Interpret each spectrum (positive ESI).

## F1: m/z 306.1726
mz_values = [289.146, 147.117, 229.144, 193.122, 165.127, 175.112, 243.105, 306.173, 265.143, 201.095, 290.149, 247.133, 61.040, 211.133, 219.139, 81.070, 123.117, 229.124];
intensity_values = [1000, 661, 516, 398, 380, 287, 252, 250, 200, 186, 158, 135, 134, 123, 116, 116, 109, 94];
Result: Precursor loses NH3 to 289.146. Tentative formulas, best first: C14H28NO4S+ 0.89. Under C14H28NO4S+: main product ions: 289.146 C14H25O4S+, 243.105 C12H19O3S+, 229.144 C12H21O4+, 211.133 C12H19O3+, 201.095 C10H17O2S+, 193.122 C12H17O2+, 175.112 C12H15O+, 165.127 C11H17O+, 147.117 C11H15+, 123.117 C9H15+, 81.070 C6H9+. RT = 169 s

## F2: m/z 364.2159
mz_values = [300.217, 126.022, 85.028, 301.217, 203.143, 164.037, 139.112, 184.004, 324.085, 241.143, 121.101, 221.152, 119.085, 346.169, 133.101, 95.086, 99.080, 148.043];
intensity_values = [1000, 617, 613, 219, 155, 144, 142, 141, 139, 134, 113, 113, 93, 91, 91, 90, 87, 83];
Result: Small ions: 133.101 C10H13+, 121.101 C9H13+, 119.085 C9H11+, 95.086 C7H11+, 85.028 C4H5O2+. Tentative formulas, best first: C17H34NO5S+ 0.33. RT = 170 s

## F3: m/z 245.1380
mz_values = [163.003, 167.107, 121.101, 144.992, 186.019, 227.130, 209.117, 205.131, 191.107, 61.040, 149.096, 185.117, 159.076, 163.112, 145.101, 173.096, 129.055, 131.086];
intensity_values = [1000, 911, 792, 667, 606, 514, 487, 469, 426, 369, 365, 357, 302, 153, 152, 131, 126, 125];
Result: C12H21O5+; most likely C12H20O5 as [M+H]+. No structure assigned. RT = 170 s

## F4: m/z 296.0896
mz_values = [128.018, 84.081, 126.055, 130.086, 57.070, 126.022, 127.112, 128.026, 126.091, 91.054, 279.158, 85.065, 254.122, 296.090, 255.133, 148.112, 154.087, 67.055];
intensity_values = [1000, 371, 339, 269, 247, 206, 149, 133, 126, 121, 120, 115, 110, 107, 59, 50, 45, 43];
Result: Small ions: 126.091 C7H12NO+, 91.054 C7H7+, 85.065 C5H9O+, 84.081 C5H10N+, 57.070 C4H9+. Commonly read as 84.081 (lysine or pipecolate immonium), though other structures fit. RT = 171 s

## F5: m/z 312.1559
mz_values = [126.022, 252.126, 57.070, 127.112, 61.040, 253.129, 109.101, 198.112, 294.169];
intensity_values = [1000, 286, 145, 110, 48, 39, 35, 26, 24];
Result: Small ions: 57.070 C4H9+. RT = 171 s

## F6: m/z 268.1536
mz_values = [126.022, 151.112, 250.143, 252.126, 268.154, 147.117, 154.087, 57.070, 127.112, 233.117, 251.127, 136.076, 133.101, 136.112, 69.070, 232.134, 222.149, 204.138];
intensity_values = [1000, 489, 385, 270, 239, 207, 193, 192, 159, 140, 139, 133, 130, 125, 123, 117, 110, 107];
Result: Best ion formula, uncertain: C14H22NO4+. RT = 172 s.
Peak formulas, by exact mass: 268.154 = C14H22NO4+ (precursor); 251.127 = C14H19O4+ (NH3 lost); 250.143 = C14H20NO3+ (H2O lost); 233.117 = C14H17O3+ (H2O + NH3 lost); 232.134 = C14H18NO2+ (2 H2O lost); 222.149 = C13H20NO2+ (CH2O2 lost); 204.138 = C13H18NO+ (CH2O2 + H2O lost); 154.087 = C8H12NO2+ (C6H10O2 lost); 151.112 = C10H15O+ (C4H7NO3 lost); 147.117 = C11H15+ (C3H7NO4 lost); 136.112 = C9H14N+ (C5H8O4 lost); 136.076 = C8H10NO+ (C6H12O3 lost); 133.101 = C10H13+ (C4H9NO4 lost); 127.112 = C8H15O+ (C6H7NO3 lost); 69.070 = C5H9+ (C9H13NO4 lost); 57.070 = C4H9+

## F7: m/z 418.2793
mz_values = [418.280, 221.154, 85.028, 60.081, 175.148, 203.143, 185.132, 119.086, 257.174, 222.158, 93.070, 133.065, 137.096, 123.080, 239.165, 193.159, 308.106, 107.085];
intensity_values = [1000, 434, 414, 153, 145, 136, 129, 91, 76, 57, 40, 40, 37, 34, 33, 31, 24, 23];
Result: C21H40NO7+; most likely C21H39NO7 as [M+H]+. No structure assigned. Likely class: Fatty Acyls. RT = 173 s.
Peak formulas, by exact mass: 418.280 = C21H40NO7+ (precursor); 257.174 = C14H25O4+ (C7H15NO3 lost); 239.165 = C14H23O3+ (C7H17NO4 lost); 221.154 = C14H21O2+ (C7H19NO5 lost); 203.143 = C14H19O+; 193.159 = C13H21O+; 185.132 = C14H17+; 175.148 = C13H19+; 137.096 = C9H13O+; 133.065 = C9H9O+; 123.080 = C8H11O+; 119.086 = C9H11+; 107.085 = C8H11+; 93.070 = C7H9+; 85.028 = C4H5O2+; 60.081 = C3H10N+

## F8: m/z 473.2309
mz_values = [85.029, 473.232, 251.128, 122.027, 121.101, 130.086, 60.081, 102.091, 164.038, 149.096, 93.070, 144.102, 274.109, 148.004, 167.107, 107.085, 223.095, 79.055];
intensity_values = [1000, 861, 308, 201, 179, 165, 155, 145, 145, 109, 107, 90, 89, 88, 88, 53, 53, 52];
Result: Best ion formula, uncertain: C22H37N2O7S+. RT = 174 s.
Chance of each structure for C22H36N2O7S [M+H]+: CCC=CCC=CC(CC(=O)OC(CC(=O)[O-])C[N+](C)(C)C)SCC(NC(C)=O)C(=O)O (in silico) (0.13); not listed (0.87)
Peak formulas, by exact mass: 473.232 = C22H37N2O7S+ (precursor); 251.128 = C14H19O4+; 167.107 = C10H15O2+; 164.038 = C5H10NO3S+; 149.096 = C10H13O+; 144.102 = C7H14NO2+; 130.086 = C6H12NO2+; 122.027 = C3H8NO2S+; 121.101 = C9H13+; 107.085 = C8H11+; 102.091 = C5H12NO+; 93.070 = C7H9+; 85.029 = C4H5O2+; 79.055 = C6H7+; 60.081 = C3H10N+

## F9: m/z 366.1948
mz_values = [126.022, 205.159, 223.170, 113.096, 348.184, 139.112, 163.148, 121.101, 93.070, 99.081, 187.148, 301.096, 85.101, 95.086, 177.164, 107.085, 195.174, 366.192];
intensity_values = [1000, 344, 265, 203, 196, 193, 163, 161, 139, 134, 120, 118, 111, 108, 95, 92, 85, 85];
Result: Tentatively the lipid FA 14:1;O2 amide of taurine (C16H31NO6S, [M+H]+). RT = 175 s.
Peak formulas, by exact mass: 366.192 = C16H32NO6S+ (precursor); 348.184 = C16H30NO5S+ (H2O lost); 223.170 = C14H23O2+ (C2H9NO4S lost); 205.159 = C14H21O+ (C2H11NO5S lost); 195.174 = C13H23O+ (C3H9NO5S lost); 187.148 = C14H19+ (C2H13NO6S lost); 177.164 = C13H21+ (C3H11NO6S lost); 163.148 = C12H19+; 139.112 = C9H15O+; 126.022 = C2H8NO3S+; 121.101 = C9H13+; 113.096 = C7H13O+; 107.085 = C8H11+; 99.081 = C6H11O+; 95.086 = C7H11+; 93.070 = C7H9+; 85.101 = C6H13+

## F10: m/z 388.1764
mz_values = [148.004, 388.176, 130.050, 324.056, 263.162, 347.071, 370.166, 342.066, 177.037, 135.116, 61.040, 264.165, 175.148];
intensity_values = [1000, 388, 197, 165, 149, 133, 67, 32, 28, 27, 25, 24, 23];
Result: Best ion formula, uncertain: C16H31NNaO6S+. RT = 175 s.
Peak formulas, by exact mass: 388.176 = C16H31NNaO6S+ (precursor); 370.166 = C16H29NNaO5S+ (H2O lost); 263.162 = C14H24NaO3+ (C2H7NO3S lost); 130.050 = C5H8NO3+

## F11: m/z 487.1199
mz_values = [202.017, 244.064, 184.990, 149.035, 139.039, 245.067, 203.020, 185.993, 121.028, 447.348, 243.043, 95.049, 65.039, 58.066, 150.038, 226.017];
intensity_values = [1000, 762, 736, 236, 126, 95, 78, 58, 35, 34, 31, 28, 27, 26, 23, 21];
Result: The ion at 244.064 would be the monomer if this is a proton-bound dimer. Tentative formulas, best first: C20H27N2O8S2+ 0.10. RT = 177 s

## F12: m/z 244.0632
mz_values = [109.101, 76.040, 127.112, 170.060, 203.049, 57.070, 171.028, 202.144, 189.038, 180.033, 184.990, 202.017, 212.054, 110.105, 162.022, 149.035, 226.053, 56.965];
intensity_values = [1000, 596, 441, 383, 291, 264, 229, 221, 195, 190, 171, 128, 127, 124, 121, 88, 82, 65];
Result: Precursor loses C3H6 to 202.017, C3H9N to 184.990. Small ions: 109.101 C8H13+, 76.040 C2H6NO2+, 57.070 C4H9+. RT = 177 s

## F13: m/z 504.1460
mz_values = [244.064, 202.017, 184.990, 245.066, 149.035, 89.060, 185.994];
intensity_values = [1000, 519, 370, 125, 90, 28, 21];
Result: Best ion formula, uncertain: C22H27NNaO11+. Another ion of the same compound would help confirm this. RT = 178 s

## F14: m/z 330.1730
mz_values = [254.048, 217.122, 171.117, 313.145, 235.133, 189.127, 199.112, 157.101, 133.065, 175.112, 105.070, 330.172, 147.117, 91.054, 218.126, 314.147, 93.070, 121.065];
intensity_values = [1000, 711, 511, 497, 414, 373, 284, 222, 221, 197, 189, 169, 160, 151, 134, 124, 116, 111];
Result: Composition C16H28NO4S+; not identified further. RT = 180 s.
Peak formulas, by exact mass: 330.172 = C16H28NO4S+ (precursor); 313.145 = C16H25O4S+ (NH3 lost); 235.133 = C14H19O3+ (C2H9NOS lost); 217.122 = C14H17O2+ (C2H11NO2S lost); 199.112 = C14H15O+ (C2H13NO3S lost); 189.127 = C13H17O+ (C3H11NO3S lost); 175.112 = C12H15O+ (C4H13NO3S lost); 171.117 = C13H15+ (C3H13NO4S lost); 157.101 = C12H13+ (C4H15NO4S lost); 147.117 = C11H15+ (C5H13NO4S lost); 133.065 = C9H9O+ (C7H19NO3S lost); 121.065 = C8H9O+; 105.070 = C8H9+; 93.070 = C7H9+; 91.054 = C7H7+

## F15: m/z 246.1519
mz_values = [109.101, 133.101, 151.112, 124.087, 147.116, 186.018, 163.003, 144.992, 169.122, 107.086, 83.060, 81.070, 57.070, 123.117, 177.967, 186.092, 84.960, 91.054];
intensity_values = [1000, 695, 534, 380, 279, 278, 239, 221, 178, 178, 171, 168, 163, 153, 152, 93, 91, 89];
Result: Best ion formula, uncertain: C12H24NO2S+. This spectrum alone may not be enough to confirm it. RT = 181 s.
Peak formulas, by exact mass: 169.122 = C10H17O2+ (C2H7NS lost); 151.112 = C10H15O+ (C2H9NOS lost); 147.116 = C11H15+ (CH9NO2S lost); 133.101 = C10H13+ (C2H11NO2S lost); 123.117 = C9H15+ (C3H9NO2S lost); 109.101 = C8H13+ (C4H11NO2S lost); 107.086 = C8H11+ (C4H13NO2S lost); 91.054 = C7H7+ (C5H17NO2S lost); 81.070 = C6H9+ (C6H15NO2S lost); 57.070 = C4H9+ (C8H15NO2S lost)

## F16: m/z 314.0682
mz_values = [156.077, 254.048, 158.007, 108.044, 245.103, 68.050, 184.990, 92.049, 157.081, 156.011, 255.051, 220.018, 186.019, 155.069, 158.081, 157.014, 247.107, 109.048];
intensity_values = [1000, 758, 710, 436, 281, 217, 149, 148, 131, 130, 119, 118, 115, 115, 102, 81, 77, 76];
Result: Precursor loses C2H4O2 to 254.048. Small ions: 92.049 C6H6N+, 68.050 C4H6N+. RT = 181 s

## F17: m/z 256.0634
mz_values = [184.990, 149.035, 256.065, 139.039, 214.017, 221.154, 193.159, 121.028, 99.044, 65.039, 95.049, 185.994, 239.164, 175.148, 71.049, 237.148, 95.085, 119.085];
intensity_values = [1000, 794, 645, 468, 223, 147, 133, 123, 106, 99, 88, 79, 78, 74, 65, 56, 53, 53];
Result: Best ion formula, uncertain: C11H14NO4S+. RT = 186 s.
Peak formulas, by exact mass: 256.065 = C11H14NO4S+ (precursor); 214.017 = C8H8NO4S+ (C3H6 lost); 184.990 = C7H5O4S+ (C4H9N lost); 139.039 = C7H7O3+ (C4H7NOS lost); 121.028 = C7H5O2+ (C4H9NO2S lost); 119.085 = C9H11+ (C2H3NO4S lost); 99.044 = C5H7O2+ (C6H7NO2S lost); 95.085 = C7H11+ (C4H3NO4S lost); 95.049 = C6H7O+ (C5H7NO3S lost); 71.049 = C4H7O+ (C7H7NO3S lost); 65.039 = C5H5+ (C6H9NO4S lost)

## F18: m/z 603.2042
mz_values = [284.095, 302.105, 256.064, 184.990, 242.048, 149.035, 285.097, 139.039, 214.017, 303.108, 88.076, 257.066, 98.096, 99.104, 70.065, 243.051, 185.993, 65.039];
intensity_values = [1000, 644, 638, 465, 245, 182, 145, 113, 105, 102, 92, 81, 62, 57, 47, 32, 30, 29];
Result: Best ion formula, uncertain: C26H39N2O10S2+. Likely class: Benzene and substituted derivatives. Another ion of the same compound would help confirm this. RT = 187 s.
Peak formulas, by exact mass: 284.095 = C13H18NO4S+; 256.064 = C11H14NO4S+; 242.048 = C10H12NO4S+; 214.017 = C8H8NO4S+; 184.990 = C7H5O4S+; 149.035 = C7H5N2O2+; 139.039 = C7H7O3+; 98.096 = C6H12N+; 88.076 = C4H10NO+; 70.065 = C4H8N+

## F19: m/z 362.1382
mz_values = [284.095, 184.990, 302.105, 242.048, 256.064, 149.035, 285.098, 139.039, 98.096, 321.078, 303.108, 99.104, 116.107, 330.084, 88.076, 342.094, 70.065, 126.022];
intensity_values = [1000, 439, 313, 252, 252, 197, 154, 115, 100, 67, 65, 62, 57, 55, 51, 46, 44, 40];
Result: Best ion formula, uncertain: C14H24N3O6S+. RT = 187 s.
Peak formulas, by exact mass: 302.105 = C13H20NO5S+ (CH4N2O lost); 284.095 = C13H18NO4S+ (CH6N2O2 lost); 256.064 = C11H14NO4S+ (C3H10N2O2 lost); 242.048 = C10H12NO4S+ (C4H12N2O2 lost); 184.990 = C7H5O4S+ (C7H19N3O2 lost); 149.035 = C7H5N2O2+; 139.039 = C7H7O3+; 126.022 = C2H8NO3S+; 116.107 = C6H14NO+; 98.096 = C6H12N+; 88.076 = C4H10NO+; 70.065 = C4H8N+

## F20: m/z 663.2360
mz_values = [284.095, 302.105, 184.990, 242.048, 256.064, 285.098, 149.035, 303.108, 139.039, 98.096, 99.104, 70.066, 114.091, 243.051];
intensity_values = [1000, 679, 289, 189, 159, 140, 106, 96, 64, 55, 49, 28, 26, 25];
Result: Small ions: 139.039 C7H7O3+, 98.096 C6H12N+. RT = 188 s

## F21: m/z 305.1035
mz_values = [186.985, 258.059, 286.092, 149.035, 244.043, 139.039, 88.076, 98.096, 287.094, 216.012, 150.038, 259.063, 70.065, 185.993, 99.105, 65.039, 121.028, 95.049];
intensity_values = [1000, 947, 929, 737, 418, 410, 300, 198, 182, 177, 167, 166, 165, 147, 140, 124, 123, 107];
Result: Small ions: 98.096 C6H12N+, 88.076 C4H10NO+, 70.065 C4H8N+, 65.039 C5H5+. Commonly read as 70.065 (proline immonium), though other structures fit. RT = 188 s

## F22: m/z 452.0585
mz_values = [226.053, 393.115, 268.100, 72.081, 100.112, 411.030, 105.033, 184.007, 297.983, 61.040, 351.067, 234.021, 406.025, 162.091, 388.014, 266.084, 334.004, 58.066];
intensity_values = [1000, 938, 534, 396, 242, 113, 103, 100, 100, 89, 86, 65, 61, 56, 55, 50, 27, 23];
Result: Small ions: 100.112 C6H14N+, 72.081 C4H10N+. RT = 193 s

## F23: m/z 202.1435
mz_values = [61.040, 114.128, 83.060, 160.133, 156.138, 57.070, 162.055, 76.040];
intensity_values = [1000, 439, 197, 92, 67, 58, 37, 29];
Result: C10H20NO3+; most likely C10H19NO3 as [M+H]+. No structure assigned. Some main peaks are unassigned, so the spectrum may be mixed. RT = 194 s

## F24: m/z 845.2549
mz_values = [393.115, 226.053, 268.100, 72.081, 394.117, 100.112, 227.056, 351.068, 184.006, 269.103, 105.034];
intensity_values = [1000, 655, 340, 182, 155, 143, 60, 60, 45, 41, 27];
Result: Small ions: 100.112 C6H14N+, 72.081 C4H10N+. RT = 196 s

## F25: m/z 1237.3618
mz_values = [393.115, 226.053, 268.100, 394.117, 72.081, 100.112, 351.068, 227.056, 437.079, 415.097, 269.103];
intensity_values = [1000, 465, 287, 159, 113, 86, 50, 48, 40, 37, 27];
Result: Small ions: 100.112 C6H14N+, 72.081 C4H10N+. RT = 196 s

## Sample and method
Organism: Rattus norvegicus
Mass spectrometer: Q Exactive
Study design: Rat plasma and urine were profiled by untargeted LC-MS/MS to study gut microbiome metabolites that are cleared by renal organic anion transporters. The runs include plasma and urine samples from rats, blanks, standard mixes, resuspension solvent and wash runs.
Preparation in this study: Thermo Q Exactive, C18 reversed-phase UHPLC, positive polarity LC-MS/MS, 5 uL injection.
Run details: method: C18 RP-UHPLC, Q Exactive, positive mode; material: urine
Tags: Urine, Plasma, metabolomics
